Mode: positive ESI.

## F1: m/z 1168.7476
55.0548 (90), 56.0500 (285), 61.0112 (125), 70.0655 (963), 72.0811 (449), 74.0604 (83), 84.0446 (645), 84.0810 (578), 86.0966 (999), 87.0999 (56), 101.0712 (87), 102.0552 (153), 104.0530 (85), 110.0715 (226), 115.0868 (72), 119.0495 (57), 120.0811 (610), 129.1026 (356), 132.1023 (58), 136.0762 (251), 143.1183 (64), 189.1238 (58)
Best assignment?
Fragments with one fitting formula: 143.1183 C7H15N2O+, 136.0762 C8H10NO+, 132.1023 C6H14NO2+, 129.1026 C6H13N2O+, 120.0811 C8H10N+, 115.0868 C5H11N2O+, 110.0715 C5H8N3+, 102.0552 C4H8NO2+, 101.0712 C4H9N2O+, 86.0966 C5H12N+, 84.0810 C5H10N+, 84.0446 C4H6NO+, 74.0604 C3H8NO+, 72.0811 C4H10N+, 70.0655 C4H8N+, 56.0500 C3H6N+, 55.0548 C4H7+. Possible markers: 136.0762 (tyrosine immonium), 120.0811 (phenylalanine immonium), 110.0715 (histidine immonium). Retention 225 s.

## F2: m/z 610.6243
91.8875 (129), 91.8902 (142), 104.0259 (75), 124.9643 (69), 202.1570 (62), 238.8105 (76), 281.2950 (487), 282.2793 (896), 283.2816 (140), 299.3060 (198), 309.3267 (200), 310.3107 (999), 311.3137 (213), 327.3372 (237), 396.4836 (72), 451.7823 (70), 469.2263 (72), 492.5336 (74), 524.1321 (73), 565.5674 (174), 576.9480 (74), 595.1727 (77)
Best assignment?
Ion formula probably C38H80N3O2+. This ion alone may not settle the call. (p = 0.78). Retention 491 s.
Peak assignments: 281.2950 C18H37N2+ | 282.2793 C18H36NO+ | 299.3060 C18H39N2O+ | 309.3267 C20H41N2+ | 310.3107 C20H40NO+ | 327.3372 C20H43N2O+ | 565.5674 C36H73N2O2+ (loss of C2H7N)

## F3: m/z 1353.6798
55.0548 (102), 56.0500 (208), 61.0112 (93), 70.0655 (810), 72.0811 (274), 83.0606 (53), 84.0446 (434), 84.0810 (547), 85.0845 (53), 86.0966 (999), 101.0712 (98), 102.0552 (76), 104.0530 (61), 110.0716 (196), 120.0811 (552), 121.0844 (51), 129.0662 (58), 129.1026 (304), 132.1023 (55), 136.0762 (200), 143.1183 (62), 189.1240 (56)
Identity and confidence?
Fragments with one fitting formula: 143.1183 C7H15N2O+, 136.0762 C8H10NO+, 132.1023 C6H14NO2+, 129.1026 C6H13N2O+, 129.0662 C5H9N2O2+, 120.0811 C8H10N+, 110.0716 C5H8N3+, 102.0552 C4H8NO2+, 101.0712 C4H9N2O+, 86.0966 C5H12N+, 84.0810 C5H10N+, 84.0446 C4H6NO+, 83.0606 C4H7N2+, 72.0811 C4H10N+, 70.0655 C4H8N+, 56.0500 C3H6N+, 55.0548 C4H7+. Possible markers: 136.0762 (tyrosine immonium), 120.0811 (phenylalanine immonium), 110.0716 (histidine immonium). Retention 224 s.

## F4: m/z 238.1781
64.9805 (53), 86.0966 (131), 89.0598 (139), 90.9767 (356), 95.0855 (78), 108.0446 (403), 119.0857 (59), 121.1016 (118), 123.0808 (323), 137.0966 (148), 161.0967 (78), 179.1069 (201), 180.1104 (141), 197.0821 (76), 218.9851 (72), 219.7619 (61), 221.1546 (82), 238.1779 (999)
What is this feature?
The ion is C12H25NNaO2+. This ion alone may not settle the call. Retention 215 s.

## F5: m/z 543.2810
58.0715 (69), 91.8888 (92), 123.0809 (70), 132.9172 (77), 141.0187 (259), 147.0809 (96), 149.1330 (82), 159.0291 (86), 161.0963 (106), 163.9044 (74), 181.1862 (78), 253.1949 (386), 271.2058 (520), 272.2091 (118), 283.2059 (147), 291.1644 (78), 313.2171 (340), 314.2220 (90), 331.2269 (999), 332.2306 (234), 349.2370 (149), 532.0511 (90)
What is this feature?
C27H43O11+; most likely C27H42O11 as [M+H]+. No structure assigned. (p = 0.79). Retention 202 s.
Ranked candidates for C27H42O11 [M+H]+: Cortolone-3-glucuronide, CC12CC(OC3OC(C(=O)O)C(O)C(O)C3O)CCC1CCC1C2C(=O)CC2(C)C1CCC2(O)C(O)CO 0.49 | CC12CCC(OC3OC(C(=O)O)C(O)C(O)C3O)CC1CCC1C2C(=O)CC2(C)C1CCC2(O)C(O)CO 0.12 | none of these 0.39
Peak assignments: 123.0809 C8H11O+ | 141.0187 C6H5O4+ | 147.0809 C10H11O+ | 149.1330 C11H17+ | 159.0291 C6H7O5+ | 161.0963 C11H13O+ | 253.1949 C19H25+ | 271.2058 C19H27O+ | 283.2059 C20H27O+ | 313.2171 C21H29O2+ | 331.2269 C21H31O3+ | 349.2370 C21H33O4+

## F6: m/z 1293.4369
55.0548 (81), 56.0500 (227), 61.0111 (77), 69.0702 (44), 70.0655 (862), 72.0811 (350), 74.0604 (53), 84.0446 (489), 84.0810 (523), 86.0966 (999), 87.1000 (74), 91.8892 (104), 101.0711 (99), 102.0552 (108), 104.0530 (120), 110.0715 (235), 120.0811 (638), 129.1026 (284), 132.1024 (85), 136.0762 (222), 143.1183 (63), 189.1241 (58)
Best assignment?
Fragments with one fitting formula: 143.1183 C7H15N2O+, 136.0762 C8H10NO+, 132.1024 C6H14NO2+, 129.1026 C6H13N2O+, 120.0811 C8H10N+, 110.0715 C5H8N3+, 102.0552 C4H8NO2+, 101.0711 C4H9N2O+, 86.0966 C5H12N+, 84.0810 C5H10N+, 84.0446 C4H6NO+, 74.0604 C3H8NO+, 72.0811 C4H10N+, 70.0655 C4H8N+, 56.0500 C3H6N+, 55.0548 C4H7+. Possible markers: 136.0762 (tyrosine immonium), 120.0811 (phenylalanine immonium), 110.0715 (histidine immonium). Retention 225 s.

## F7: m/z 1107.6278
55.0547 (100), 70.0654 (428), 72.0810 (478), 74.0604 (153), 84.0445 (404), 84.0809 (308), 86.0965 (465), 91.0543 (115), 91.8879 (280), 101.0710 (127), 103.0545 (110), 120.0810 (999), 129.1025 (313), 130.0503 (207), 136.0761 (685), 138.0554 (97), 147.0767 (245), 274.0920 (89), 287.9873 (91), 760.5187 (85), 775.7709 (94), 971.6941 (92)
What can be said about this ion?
Fragments with one fitting formula: 147.0767 C5H11N2O3+, 138.0554 C7H8NO2+, 136.0761 C8H10NO+, 130.0503 C5H8NO3+, 129.1025 C6H13N2O+, 120.0810 C8H10N+, 103.0545 C8H7+, 101.0710 C4H9N2O+, 91.0543 C7H7+, 86.0965 C5H12N+, 84.0809 C5H10N+, 84.0445 C4H6NO+, 74.0604 C3H8NO+, 72.0810 C4H10N+, 70.0654 C4H8N+, 55.0547 C4H7+. Possible markers: 136.0761 (tyrosine immonium), 120.0810 (phenylalanine immonium), 86.0965 (leucine or isoleucine immonium). Retention 274 s.

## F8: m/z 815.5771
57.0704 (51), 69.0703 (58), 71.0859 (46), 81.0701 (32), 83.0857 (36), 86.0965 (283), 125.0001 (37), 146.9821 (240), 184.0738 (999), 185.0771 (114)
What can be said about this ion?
Fragments with one fitting formula: 86.0965 C5H12N+, 69.0703 C5H9+, 57.0704 C4H9+. Retention 388 s.

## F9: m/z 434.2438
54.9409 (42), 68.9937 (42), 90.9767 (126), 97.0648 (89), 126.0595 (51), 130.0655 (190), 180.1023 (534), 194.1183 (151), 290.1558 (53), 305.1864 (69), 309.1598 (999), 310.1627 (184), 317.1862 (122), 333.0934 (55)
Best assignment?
Formula candidates: C26H32N3O3+ 0.70. Top candidate: [M+H]+ of C26H31N3O3. If C26H32N3O3+: fragment formulas: 317.1862 C18H25N2O3+, 309.1598 C19H21N2O2+, 305.1864 C17H25N2O3+, 194.1183 C11H16NO2+, 180.1023 C10H14NO2+, 130.0655 C9H8N+, 97.0648 C6H9O+. Retention 283 s.

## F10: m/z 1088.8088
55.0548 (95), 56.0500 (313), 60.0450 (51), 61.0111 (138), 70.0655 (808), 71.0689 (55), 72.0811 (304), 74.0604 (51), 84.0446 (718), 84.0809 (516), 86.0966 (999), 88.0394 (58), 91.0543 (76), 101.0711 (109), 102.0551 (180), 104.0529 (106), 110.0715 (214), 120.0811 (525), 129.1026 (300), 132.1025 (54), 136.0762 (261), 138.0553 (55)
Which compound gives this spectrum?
Fragments with one fitting formula: 138.0553 C7H8NO2+, 136.0762 C8H10NO+, 132.1025 C6H14NO2+, 129.1026 C6H13N2O+, 120.0811 C8H10N+, 110.0715 C5H8N3+, 102.0551 C4H8NO2+, 101.0711 C4H9N2O+, 91.0543 C7H7+, 88.0394 C3H6NO2+, 86.0966 C5H12N+, 84.0809 C5H10N+, 84.0446 C4H6NO+, 74.0604 C3H8NO+, 72.0811 C4H10N+, 70.0655 C4H8N+, 60.0450 C2H6NO+, 56.0500 C3H6N+, 55.0548 C4H7+. Possible markers: 136.0762 (tyrosine immonium), 120.0811 (phenylalanine immonium), 110.0715 (histidine immonium). Retention 225 s.

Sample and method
Species: Homo sapiens
Acquired on: Q Exactive
Study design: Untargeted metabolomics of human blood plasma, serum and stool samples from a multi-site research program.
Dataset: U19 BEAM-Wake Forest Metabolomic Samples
Keywords: Serum, Plasma, Fecal
